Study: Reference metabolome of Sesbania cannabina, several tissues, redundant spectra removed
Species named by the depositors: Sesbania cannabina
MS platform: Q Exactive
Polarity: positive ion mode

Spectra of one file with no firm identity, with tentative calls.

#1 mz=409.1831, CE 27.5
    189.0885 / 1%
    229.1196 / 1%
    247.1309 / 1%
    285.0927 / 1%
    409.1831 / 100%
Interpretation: Composition C19H30NaO8+; not identified further. (p = 1.00).
Chance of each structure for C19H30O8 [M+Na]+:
Macarangioside D, CC(C=CC1C(CO)=CC(=O)CC1(C)C)OC1OC(CO)C(O)C(O)C1O 0.06
CC(=O)C=C(O)C1=C(C)CC(OC2OC(CO)C(O)C(O)C2O)CC1(C)C 0.05
CC(=O)C1OC1C1=C(C)CC(OC2OC(CO)C(O)C(O)C2O)CC1(C)C 0.03
not listed 0.86
Peak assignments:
189.0885: C10H14NaO2+
229.1196: C13H18NaO2+ (loss of C6H12O6)
247.1309: C13H20NaO3+ (loss of C6H10O5)
409.1831: precursor

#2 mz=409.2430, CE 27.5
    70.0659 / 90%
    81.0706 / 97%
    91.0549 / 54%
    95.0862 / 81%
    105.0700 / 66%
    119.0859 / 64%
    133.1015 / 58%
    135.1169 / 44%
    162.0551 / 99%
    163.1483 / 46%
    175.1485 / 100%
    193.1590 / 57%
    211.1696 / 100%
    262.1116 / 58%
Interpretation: Fragments with one fitting formula: 163.1483 C12H19+, 135.1169 C10H15+, 133.1015 C10H13+, 119.0859 C9H11+, 105.0700 C8H9+.

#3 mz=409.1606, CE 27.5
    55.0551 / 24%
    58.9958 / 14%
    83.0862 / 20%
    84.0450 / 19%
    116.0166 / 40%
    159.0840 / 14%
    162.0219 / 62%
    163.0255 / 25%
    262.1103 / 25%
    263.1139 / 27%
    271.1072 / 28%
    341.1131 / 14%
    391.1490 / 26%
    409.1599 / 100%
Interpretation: Fragments with one fitting formula: 84.0450 C4H6NO+. Commonly read as 84.0450 (glutamate or glutamine fragment), though other structures fit.

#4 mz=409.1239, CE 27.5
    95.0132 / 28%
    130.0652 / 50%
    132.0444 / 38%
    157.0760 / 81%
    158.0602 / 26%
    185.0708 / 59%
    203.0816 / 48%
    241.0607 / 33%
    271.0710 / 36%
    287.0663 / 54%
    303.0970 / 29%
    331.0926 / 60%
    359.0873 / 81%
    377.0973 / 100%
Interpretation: Ion formula probably C18H21N2O9+. (p = 0.59).
Peak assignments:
95.0132: C5H3O2+
130.0652: C9H8N+
132.0444: C8H6NO+
157.0760: C10H9N2+
158.0602: C10H8NO+
185.0708: C11H9N2O+
203.0816: C11H11N2O2+
241.0607: C13H9N2O3+ (loss of C5H12O6)
271.0710: C14H11N2O4+ (loss of C4H10O5)
287.0663: C14H11N2O5+ (loss of C4H10O4)
303.0970: C15H15N2O5+ (loss of C3H6O4)
331.0926: C16H15N2O6+ (loss of C2H6O3)
359.0873: C17H15N2O7+ (loss of CH6O2)
377.0973: C17H17N2O8+ (loss of CH4O)

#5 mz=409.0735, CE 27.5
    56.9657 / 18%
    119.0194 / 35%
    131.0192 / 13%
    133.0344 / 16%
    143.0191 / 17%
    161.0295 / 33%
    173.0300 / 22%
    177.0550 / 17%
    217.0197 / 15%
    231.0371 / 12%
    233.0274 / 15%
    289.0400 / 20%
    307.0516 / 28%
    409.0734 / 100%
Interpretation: Ion formula probably C14H21N2O8S2+. (p = 0.58).
Chance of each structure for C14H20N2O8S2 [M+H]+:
COC(=O)c1c(C)oc(C)c1S(=O)(=O)NNC(=O)CC1CCS(=O)(=O)C1 0.21
not listed 0.79
Peak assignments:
143.0191: C2H7O7+
161.0295: C9H7NS+•
173.0300: C3H9O8+
177.0550: C10H9O3+
217.0197: C5H13O5S2+ (loss of C9H8N2O3)
231.0371: C8H9NO7+•
233.0274: C12H9O3S+ (loss of C2H12N2O5S)
409.0734: precursor

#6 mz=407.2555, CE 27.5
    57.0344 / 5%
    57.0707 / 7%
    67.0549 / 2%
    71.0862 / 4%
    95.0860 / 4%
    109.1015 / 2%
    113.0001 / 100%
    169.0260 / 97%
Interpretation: Likely formula C20H39O6P ([M+H]+, ion C20H40O6P+). Class: Glycerophospholipids. (p = 0.81).
Chance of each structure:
CCCCCCCCCCCCCCCC(=O)OCC1COP(=O)(OC)O1 as [M+H]+ (in silico) 0.16
CCCCCCCCCCCCCCCC(=O)OCC(O)COP(=O)(O)OC as [M+H-H2O]+ 0.09
not listed 0.75
Peak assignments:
57.0344: C3H5O+
57.0707: C4H9+
71.0862: C5H11+
113.0001: CH6O4P+
169.0260: C4H10O5P+

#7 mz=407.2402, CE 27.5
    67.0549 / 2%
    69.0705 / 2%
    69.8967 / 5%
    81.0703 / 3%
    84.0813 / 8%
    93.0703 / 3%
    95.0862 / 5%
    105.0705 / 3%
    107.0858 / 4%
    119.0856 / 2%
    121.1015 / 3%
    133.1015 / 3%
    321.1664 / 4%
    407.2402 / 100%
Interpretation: Fragments with one fitting formula: 133.1015 C10H13+, 121.1015 C9H13+, 119.0856 C9H11+, 107.0858 C8H11+, 93.0703 C7H9+, 84.0813 C5H10N+, 81.0703 C6H9+. Commonly read as 84.0813 (lysine or pipecolate immonium), though other structures fit.

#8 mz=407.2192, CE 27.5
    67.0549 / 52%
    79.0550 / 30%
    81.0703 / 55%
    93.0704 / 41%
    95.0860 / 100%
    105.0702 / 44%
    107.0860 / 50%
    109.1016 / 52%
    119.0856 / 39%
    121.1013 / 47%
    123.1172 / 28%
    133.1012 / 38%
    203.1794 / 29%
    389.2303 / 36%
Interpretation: Fragments with one fitting formula: 133.1012 C10H13+, 123.1172 C9H15+, 121.1013 C9H13+, 119.0856 C9H11+, 109.1016 C8H13+, 107.0860 C8H11+, 105.0702 C8H9+, 95.0860 C7H11+, 93.0704 C7H9+, 81.0703 C6H9+.

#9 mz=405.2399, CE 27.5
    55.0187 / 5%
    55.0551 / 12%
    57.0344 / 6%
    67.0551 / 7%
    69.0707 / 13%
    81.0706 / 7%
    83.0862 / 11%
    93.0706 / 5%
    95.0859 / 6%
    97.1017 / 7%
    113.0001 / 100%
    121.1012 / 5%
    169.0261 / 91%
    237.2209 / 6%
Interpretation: Ranked ion formulas (unconfirmed): C20H38O6P+, score 0.36. Fragments with one fitting formula: 97.1017 C7H13+, 95.0859 C7H11+.

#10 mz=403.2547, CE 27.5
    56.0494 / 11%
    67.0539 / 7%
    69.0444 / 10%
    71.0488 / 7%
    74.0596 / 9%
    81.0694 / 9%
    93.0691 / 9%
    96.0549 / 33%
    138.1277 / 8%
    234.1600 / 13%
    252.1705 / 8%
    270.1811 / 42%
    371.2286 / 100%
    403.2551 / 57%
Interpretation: Losses from the precursor: CH4O to 371.2286. Fragments with one fitting formula: 138.1277 C9H16N+, 81.0694 C6H9+, 74.0596 C3H8NO+, 71.0488 C4H7O+, 69.0444 C3H5N2+, 67.0539 C5H7+, 56.0494 C3H6N+.

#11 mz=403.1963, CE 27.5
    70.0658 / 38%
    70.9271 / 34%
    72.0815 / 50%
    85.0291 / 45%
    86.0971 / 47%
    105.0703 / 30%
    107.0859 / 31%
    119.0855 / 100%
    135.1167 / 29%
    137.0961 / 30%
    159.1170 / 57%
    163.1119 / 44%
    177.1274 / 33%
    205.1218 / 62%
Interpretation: Fragments with one fitting formula: 163.1119 C11H15O+, 159.1170 C12H15+, 137.0961 C9H13O+, 135.1167 C10H15+, 119.0855 C9H11+, 107.0859 C8H11+, 105.0703 C8H9+.

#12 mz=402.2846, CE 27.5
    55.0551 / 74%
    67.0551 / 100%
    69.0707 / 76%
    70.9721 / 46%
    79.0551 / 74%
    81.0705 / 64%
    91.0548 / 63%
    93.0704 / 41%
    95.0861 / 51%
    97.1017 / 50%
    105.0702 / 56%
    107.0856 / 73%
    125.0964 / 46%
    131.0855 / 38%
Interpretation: Ion formula probably C21H40NO6+. (p = 0.86).
Peak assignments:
55.0551: C4H7+
67.0551: C5H7+
69.0707: C5H9+
79.0551: C6H7+
81.0705: C6H9+
91.0548: C7H7+
93.0704: C7H9+
95.0861: C7H11+
97.1017: C7H13+
105.0702: C8H9+
107.0856: C8H11+
125.0964: C8H13O+
131.0855: C10H11+

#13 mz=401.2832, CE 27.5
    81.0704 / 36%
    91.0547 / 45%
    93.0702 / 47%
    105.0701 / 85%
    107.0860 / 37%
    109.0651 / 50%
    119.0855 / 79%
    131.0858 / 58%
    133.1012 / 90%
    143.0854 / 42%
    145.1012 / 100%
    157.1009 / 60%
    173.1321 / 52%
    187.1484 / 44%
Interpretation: Ranked ion formulas (unconfirmed): C29H37O+, score 0.84. If C29H37O+: fragments: 187.1484 C14H19+, 173.1321 C13H17+, 157.1009 C12H13+, 145.1012 C11H13+, 143.0854 C11H11+, 133.1012 C10H13+, 131.0858 C10H11+, 119.0855 C9H11+, 109.0651 C7H9O+, 107.0860 C8H11+, 105.0701 C8H9+, 93.0702 C7H9+, 91.0547 C7H7+, 81.0704 C6H9+.

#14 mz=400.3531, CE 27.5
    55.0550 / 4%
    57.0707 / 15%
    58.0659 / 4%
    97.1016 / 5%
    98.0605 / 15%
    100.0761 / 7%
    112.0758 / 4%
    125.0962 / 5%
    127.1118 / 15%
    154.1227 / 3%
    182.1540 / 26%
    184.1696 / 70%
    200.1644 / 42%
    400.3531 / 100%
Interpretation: Likely formula C22H45N3O3 ([M+H]+, ion C22H46N3O3+). Class: Fatty Acyls. (p = 0.78).
Peak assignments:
55.0550: C4H7+
57.0707: C4H9+
58.0659: C3H8N+
97.1016: C7H13+
98.0605: C5H8NO+
100.0761: C5H10NO+
112.0758: C6H10NO+
125.0962: C8H13O+
127.1118: C8H15O+
154.1227: C9H16NO+
182.1540: C11H20NO+
184.1696: C11H22NO+
200.1644: C11H22NO2+
400.3531: precursor

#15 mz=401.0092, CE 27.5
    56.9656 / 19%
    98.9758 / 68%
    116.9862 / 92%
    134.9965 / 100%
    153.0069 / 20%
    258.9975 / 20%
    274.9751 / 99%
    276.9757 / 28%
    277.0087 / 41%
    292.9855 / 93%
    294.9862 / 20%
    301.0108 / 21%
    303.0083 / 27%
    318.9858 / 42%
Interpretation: Probably not a sample metabolite as such: calcium adduct ion, CaC13H15NO9S+. (p = 0.72)
